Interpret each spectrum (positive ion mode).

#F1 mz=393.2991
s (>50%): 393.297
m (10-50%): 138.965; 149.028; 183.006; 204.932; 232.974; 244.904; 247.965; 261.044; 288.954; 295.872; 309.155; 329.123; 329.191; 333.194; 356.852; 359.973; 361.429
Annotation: Ion formula probably C22H42NaO4+. This ion alone may not settle the call. Much of the strong signal is not assigned to this ion. RT 0.5 min.

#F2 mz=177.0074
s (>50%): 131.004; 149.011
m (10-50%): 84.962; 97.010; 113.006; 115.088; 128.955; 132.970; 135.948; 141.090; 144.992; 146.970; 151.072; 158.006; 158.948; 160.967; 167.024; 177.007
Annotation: Likely iron adduct ion: FeC4H11NO3+. A better scan would help confirm this. Confidence 0.78. RT 0.5 min.

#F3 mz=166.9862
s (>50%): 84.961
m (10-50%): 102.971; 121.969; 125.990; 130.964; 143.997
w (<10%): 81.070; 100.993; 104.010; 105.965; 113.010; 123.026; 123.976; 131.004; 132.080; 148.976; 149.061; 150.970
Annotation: Reads as inorganic or metal-containing ion. Confidence 0.80. RT 0.5 min.

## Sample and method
Organism: Mus musculus
Mass spectrometer: maXis 4G
Preparation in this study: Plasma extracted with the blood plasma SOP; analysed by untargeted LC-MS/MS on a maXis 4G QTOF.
Group: germ-free mouse
Study: Nobel twin study blood plasma
Accession: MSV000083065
